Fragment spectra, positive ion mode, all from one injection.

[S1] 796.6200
[85.101:11] = C6H13+
[86.096:31] = C5H12N+
[125.000:5]
[146.982:30] = C2H5NaO4P+
[184.073:100]
[591.570:8]
[613.553:4]
[737.545:29] = C41H79NaO7P+ (loss of C3H9N)
[738.549:16]
[796.619:18] = precursor
ID: Tentative composition C44H88NNaO7P+. Class: Glycerophospholipids. Elutes at 444 s.

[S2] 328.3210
[81.070:16] = C6H9+
[83.086:10] = C6H11+
[85.101:21] = C6H13+
[95.086:24] = C7H11+
[97.101:10] = C7H13+
[109.101:11] = C8H13+
[310.310:23] = C20H40NO+ (loss of H2O)
[311.299:61]
[312.297:19]
[328.322:100] = precursor
ID: Ion formula C20H42NO2+; adduct and structure open. Class: Organonitrogen compounds. Elutes at 450 s.

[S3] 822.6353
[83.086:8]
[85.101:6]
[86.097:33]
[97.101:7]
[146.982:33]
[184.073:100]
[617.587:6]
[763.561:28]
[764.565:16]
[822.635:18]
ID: Precursor loses C3H9N to 763.561. Small ions: 97.101 C7H13+, 86.097 C5H12N+, 85.101 C6H13+, 83.086 C6H11+. No confident formula. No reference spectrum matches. Elutes at 470 s.

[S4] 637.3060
[83.049:16] = C5H7O+
[147.117:18] = C11H15+
[337.023:59] = C11H15O8P2+
[393.087:29] = C15H23O8P2+
[469.118:16] = C21H27O8P2+
[525.180:49] = C25H35O8P2+
[526.184:16]
[581.243:100] = C29H43O8P2+ (loss of C4H8)
[582.247:39]
[637.306:32] = precursor
ID: Tentative composition C33H51O8P2+. Elutes at 454 s.
Ranked candidates for C33H50O8P2 [M+H]+: CC(C)(C)c1ccc(OP2(=O)OCC3(CO2)COP(=O)(Oc2ccc(C(C)(C)C)cc2C(C)(C)C)OC3)c(C(C)(C)C)c1 (0.47) | none of these (0.53)

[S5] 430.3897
[95.085:10] = C7H11+
[98.096:16] = C6H12N+
[119.085:100] = C9H11+
[135.080:34] = C9H11O+
[156.138:22] = C9H18NO+
[174.149:68] = C9H20NO2+
[188.128:27] = C9H18NO3+
[297.278:69] = C19H37O2+
[298.281:16]
[430.389:81] = precursor
ID: Tentative composition C25H52NO4+. This scan alone may not settle the call. Elutes at 425 s.

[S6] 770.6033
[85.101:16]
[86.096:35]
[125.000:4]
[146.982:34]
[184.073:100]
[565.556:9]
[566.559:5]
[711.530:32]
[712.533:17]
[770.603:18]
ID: Precursor loses C3H9N to 711.530. Small ions: 86.096 C5H12N+, 85.101 C6H13+. No confident formula. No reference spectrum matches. Elutes at 426 s.

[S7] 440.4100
[85.029:10] = C4H5O2+
[102.091:17] = C5H12NO+
[188.128:100] = C9H18NO3+
[206.139:15]
[283.263:45] = C18H35O2+
[284.266:11]
[300.289:10] = C18H38NO2+
[340.321:66] = C21H42NO2+
[341.325:18]
[440.411:87] = precursor
ID: Tentative composition C27H54NO3+. Elutes at 433 s.

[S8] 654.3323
[147.117:12] = C11H15+
[337.023:47] = C11H15O8P2+
[393.086:26] = C15H23O8P2+
[469.118:16] = C21H27O8P2+
[525.180:48] = C25H35O8P2+
[526.184:17]
[581.243:100] = C29H43O8P2+ (loss of C4H11N)
[582.246:40]
[637.306:79] = C33H51O8P2+ (loss of NH3)
[638.309:37]
ID: Tentatively CC(C)(C)c1ccc(OP2(=O)OCC3(CO2)COP(=O)(Oc2ccc(C(C)(C)C)cc2C(C)(C)C)OC3)c(C(C)(C)C)c1 (C33H50O8P2, [M+NH4]+). Elutes at 454 s.
Ranked candidates for C33H50O8P2 [M+NH4]+: CC(C)(C)c1ccc(OP2(=O)OCC3(CO2)COP(=O)(Oc2ccc(C(C)(C)C)cc2C(C)(C)C)OC3)c(C(C)(C)C)c1 (0.64) | none of these (0.36)

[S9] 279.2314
[81.070:48] = C6H9+
[93.070:100] = C7H9+
[95.085:55] = C7H11+
[107.085:91] = C8H11+
[109.101:28] = C8H13+
[121.101:50]
[135.080:48] = C9H11O+
[149.096:65] = C10H13O+
[219.211:41] = C16H27+ (loss of C2H4O2)
[261.221:26] = C18H29O+ (loss of H2O)
ID: Ion formula C18H31O2+; adduct and structure open. Class: Fatty Acyls. Elutes at 436 s.

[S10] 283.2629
[81.070:86] = C6H9+
[83.086:100] = C6H11+
[85.101:69] = C6H13+
[95.086:92] = C7H11+
[97.101:96] = C7H13+
[109.101:61] = C8H13+
[121.101:74]
[135.117:84]
[149.133:73] = C11H17+
[247.242:78] = C18H31+ (loss of 2 H2O)
ID: Ion C18H35O2+, likely [M+H]+ of C18H34O2; structure open. Class: Fatty Acyls. Elutes at 476 s.

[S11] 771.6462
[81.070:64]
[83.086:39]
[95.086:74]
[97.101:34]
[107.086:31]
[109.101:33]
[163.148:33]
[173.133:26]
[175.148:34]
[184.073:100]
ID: Small ions: 173.133 C13H17+, 163.148 C12H19+, 109.101 C8H13+, 107.086 C8H11+, 97.101 C7H13+, 95.086 C7H11+, 83.086 C6H11+, 81.070 C6H9+. No confident formula. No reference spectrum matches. Elutes at 466 s.

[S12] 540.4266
[81.070:15] = C6H9+
[84.081:6] = C5H10N+
[102.091:31] = C5H12NO+
[123.117:37]
[283.263:53] = C18H35O2+
[284.266:11]
[340.321:100] = C21H42NO2+
[341.324:28]
[366.336:4] = C23H44NO2+
[540.426:51] = precursor
ID: Ion C31H58NO6+, likely [M+H]+ of C31H57NO6; structure open. Class: Fatty Acyls. Elutes at 444 s.
Ranked candidates for C31H57NO6 [M+H]+: CCCCCCCCCCCCCCCC(=O)OCCN1C(C)(C)CC(OC(=O)CCC(=O)O)CC1(C)C (in silico) (0.23) | none of these (0.77)

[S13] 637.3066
[83.049:15] = C5H7O+
[147.117:18] = C11H15+
[337.023:63] = C11H15O8P2+
[393.086:30] = C15H23O8P2+
[469.118:18] = C21H27O8P2+
[525.180:51] = C25H35O8P2+
[526.184:17]
[581.243:100] = C29H43O8P2+ (loss of C4H8)
[582.247:39]
[637.306:29] = precursor
ID: Tentative composition C33H51O8P2+. Elutes at 461 s.
Ranked candidates for C33H50O8P2 [M+H]+: CC(C)(C)c1ccc(OP2(=O)OCC3(CO2)COP(=O)(Oc2ccc(C(C)(C)C)cc2C(C)(C)C)OC3)c(C(C)(C)C)c1 (0.47) | none of these (0.53)

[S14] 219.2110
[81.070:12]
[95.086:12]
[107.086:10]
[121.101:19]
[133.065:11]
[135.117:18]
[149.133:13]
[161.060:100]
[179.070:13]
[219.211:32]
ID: Ion formula C16H27+; adduct and structure open. This scan alone may not settle the call. Elutes at 439 s.

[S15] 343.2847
[81.070:35] = C6H9+
[83.086:26] = C6H11+
[95.086:47] = C7H11+
[97.101:22] = C7H13+
[109.101:22] = C8H13+
[121.101:35]
[135.117:29]
[233.226:31] = C17H29+
[251.237:22] = C17H31O+ (loss of C3H8O3)
[326.341:100]
ID: Ion formula C20H39O4+; adduct and structure open. Class: Glycerolipids. Elutes at 429 s.

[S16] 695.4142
[89.060:2]
[107.026:4]
[151.052:3]
[195.081:2] = C14H11O+
[219.174:3] = C15H23O+
[291.231:1]
[612.327:6] = C33H49NaO9+•
[639.350:2] = C35H52NaO9+ (loss of C4H8)
[641.329:9]
[695.413:100] = precursor
ID: Tentative composition C39H60NaO9+. This scan alone may not settle the call. Elutes at 430 s.

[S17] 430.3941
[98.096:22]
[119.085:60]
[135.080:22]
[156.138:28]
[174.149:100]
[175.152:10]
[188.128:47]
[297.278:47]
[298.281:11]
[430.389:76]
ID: Small ions: 119.085 C9H11+, 98.096 C6H12N+. No confident formula. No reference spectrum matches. Elutes at 439 s.

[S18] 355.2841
[81.070:100] = C6H9+
[95.085:94] = C7H11+
[109.101:59] = C8H13+
[121.101:41]
[123.117:36]
[133.101:42] = C10H13+
[161.132:35] = C12H17+
[245.226:78] = C18H29+
[263.237:55] = C18H31O+ (loss of C3H8O3)
[355.282:69] = precursor
ID: Ion C21H39O4+, likely [M+H]+ of C21H38O4; structure open. Elutes at 427 s.

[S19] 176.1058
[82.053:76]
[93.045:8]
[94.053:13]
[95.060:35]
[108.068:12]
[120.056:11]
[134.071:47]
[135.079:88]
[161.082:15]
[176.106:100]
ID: Tentative composition C11H14NO+. This spectrum alone may not be enough to confirm it. Elutes at 474 s.

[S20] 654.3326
[147.117:13] = C11H15+
[337.023:47] = C11H15O8P2+
[393.086:25] = C15H23O8P2+
[469.117:14] = C21H27O8P2+
[525.180:47] = C25H35O8P2+
[526.184:15]
[581.243:100] = C29H43O8P2+ (loss of C4H11N)
[582.246:38]
[637.305:74] = C33H51O8P2+ (loss of NH3)
[638.309:36]
ID: Tentatively CC(C)(C)c1ccc(OP2(=O)OCC3(CO2)COP(=O)(Oc2ccc(C(C)(C)C)cc2C(C)(C)C)OC3)c(C(C)(C)C)c1 (C33H50O8P2, [M+NH4]+). Elutes at 461 s.
Ranked candidates for C33H50O8P2 [M+NH4]+: CC(C)(C)c1ccc(OP2(=O)OCC3(CO2)COP(=O)(Oc2ccc(C(C)(C)C)cc2C(C)(C)C)OC3)c(C(C)(C)C)c1 (0.64) | none of these (0.36)

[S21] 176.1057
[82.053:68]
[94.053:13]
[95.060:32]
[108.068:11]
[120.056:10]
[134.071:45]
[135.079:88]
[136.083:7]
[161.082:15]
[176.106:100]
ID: No confident formula. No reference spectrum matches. Elutes at 480 s.

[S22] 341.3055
[81.070:16] = C6H9+
[83.086:12] = C6H11+
[85.076:6]
[85.101:27] = C6H13+
[95.086:27] = C7H11+
[97.101:14] = C7H13+
[109.101:14] = C8H13+
[123.117:7]
[285.278:6] = C18H37O2+ (loss of C3H4O)
[341.305:100] = precursor
ID: Probably MG 18:0, C21H42O4, as [M+H-H2O]+. Elutes at 469 s.

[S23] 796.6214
[85.101:22] = C6H13+
[86.097:48] = C5H12N+
[146.982:58] = C2H5NaO4P+
[184.073:100]
[591.571:13]
[592.577:7]
[613.554:9]
[737.546:56] = C41H79NaO7P+ (loss of C3H9N)
[738.548:34]
[796.620:36] = precursor
ID: Tentative composition C44H88NNaO7P+. Class: Glycerophospholipids. Elutes at 478 s.

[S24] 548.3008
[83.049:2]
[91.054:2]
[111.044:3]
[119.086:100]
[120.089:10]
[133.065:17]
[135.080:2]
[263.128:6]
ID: Small ions: 119.086 C9H11+. No confident formula. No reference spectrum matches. Elutes at 451 s.

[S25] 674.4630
[163.112:31] = C11H15O+
[219.174:15] = C15H23O+
[267.122:100] = C14H19O5+
[268.126:17]
[323.185:85] = C18H27O5+
[324.188:19]
[415.175:33]
[433.186:16] = C23H29O8+
[471.237:23]
[527.300:26]
ID: [M+NH4]+ of C39H60O8, probably CC(C)(C)c1cc(CCC(=O)OCC(CO)(CO)COC(=O)CCc2cc(C(C)(C)C)c(O)c(C(C)(C)C)c2)cc(C(C)(C)C)c1O. Class: Benzene and substituted derivatives. Elutes at 441 s.
Ranked candidates for C39H60O8 [M+NH4]+: CC(C)(C)c1cc(CCC(=O)OCC(CO)(CO)COC(=O)CCc2cc(C(C)(C)C)c(O)c(C(C)(C)C)c2)cc(C(C)(C)C)c1O (0.76) | none of these (0.24)

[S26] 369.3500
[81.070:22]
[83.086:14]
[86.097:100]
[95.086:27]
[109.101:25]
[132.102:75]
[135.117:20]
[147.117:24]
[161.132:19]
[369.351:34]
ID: Small ions: 161.132 C12H17+, 147.117 C11H15+, 109.101 C8H13+, 95.086 C7H11+, 86.097 C5H12N+, 83.086 C6H11+, 81.070 C6H9+. No confident formula. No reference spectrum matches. Elutes at 458 s.

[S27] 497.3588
[261.146:100] = C14H22NaO3+
[329.209:31] = C19H30NaO3+
[343.225:69]
[381.277:60] = C24H38NaO2+
[397.278:23]
[399.287:94] = C24H40NaO3+ (loss of C6H10O)
[439.317:30] = C27H44NaO3+ (loss of C3H6O)
[465.334:62] = C29H46NaO3+ (loss of CH4O)
[479.348:80] = C30H48NaO3+ (loss of H2O)
[480.350:31]
ID: Tentative composition C30H50NaO4+. Another ion of the same compound would help confirm this. Elutes at 482 s.

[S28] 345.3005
[81.070:50] = C6H9+
[83.086:41] = C6H11+
[85.101:65] = C6H13+
[95.086:88] = C7H11+
[97.101:41] = C7H13+
[109.101:50] = C8H13+
[123.117:25]
[253.252:24] = C17H33O+ (loss of C3H8O3)
[327.289:100] = C20H39O3+ (loss of H2O)
[328.292:29]
ID: Ion C20H41O4+, likely [M+H]+ of C20H40O4; structure open. Class: Glycerolipids. Elutes at 456 s.

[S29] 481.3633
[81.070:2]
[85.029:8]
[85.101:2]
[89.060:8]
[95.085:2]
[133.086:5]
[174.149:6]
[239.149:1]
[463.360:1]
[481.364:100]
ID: Small ions: 95.085 C7H11+, 89.060 C4H9O2+, 85.101 C6H13+, 85.029 C4H5O2+, 81.070 C6H9+. No confident formula. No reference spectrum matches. Elutes at 482 s.

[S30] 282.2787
[81.070:32] = C6H9+
[83.086:60] = C6H11+
[95.086:44] = C7H11+
[97.101:61] = C7H13+
[111.117:28] = C8H15+
[121.101:29]
[135.117:34]
[247.242:41] = C18H31+ (loss of H2O + NH3)
[265.252:34] = C18H33O+ (loss of NH3)
[282.279:100] = precursor
ID: A weak lead: FA 18:1 amide, C18H35NO, [M+H]+. Elutes at 439 s.

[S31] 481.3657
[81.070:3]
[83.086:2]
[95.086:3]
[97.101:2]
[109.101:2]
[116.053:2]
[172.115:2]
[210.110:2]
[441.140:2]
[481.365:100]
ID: Small ions: 109.101 C8H13+, 97.101 C7H13+, 95.086 C7H11+, 83.086 C6H11+, 81.070 C6H9+. No confident formula. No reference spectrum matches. Elutes at 473 s.

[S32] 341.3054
[81.070:12] = C6H9+
[83.086:9] = C6H11+
[85.101:20] = C6H13+
[95.086:19] = C7H11+
[97.101:10] = C7H13+
[109.101:10] = C8H13+
[111.117:5] = C8H15+
[123.117:5]
[285.278:6] = C18H37O2+ (loss of C3H4O)
[341.305:100] = precursor
ID: A weak lead: MG 18:0, C21H42O4, [M+H-H2O]+. Elutes at 475 s.

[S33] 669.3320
[83.049:51] = C5H7O+
[181.026:100] = C5H10O5P+
[189.031:23] = C7H10O4P+
[313.119:52] = C15H22O5P+
[369.182:83] = C19H30O5P+
[370.186:19]
[557.206:28] = C26H39O9P2+
[613.269:58] = C30H47O9P2+ (loss of C4H8)
[614.272:22]
[669.331:68] = precursor
ID: Tentative composition C34H55O9P2+. Elutes at 447 s.

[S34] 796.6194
[83.086:11] = C6H11+
[85.101:33] = C6H13+
[86.097:75] = C5H12N+
[146.982:100] = C2H5NaO4P+
[184.073:66]
[591.571:21]
[613.553:13]
[737.545:78] = C41H79NaO7P+ (loss of C3H9N)
[738.549:44]
[796.619:49] = precursor
ID: Ion C44H88NNaO7P+, likely [M+Na]+ of C44H88NO7P; structure open. Class: Glycerophospholipids. Elutes at 471 s.

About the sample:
Organisms in the study include: Homo sapiens, Propionibacterium acnes
MS platform: Q Exactive
Preparation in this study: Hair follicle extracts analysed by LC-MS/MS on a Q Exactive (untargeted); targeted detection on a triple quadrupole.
Title: hair follicles propimycin detection
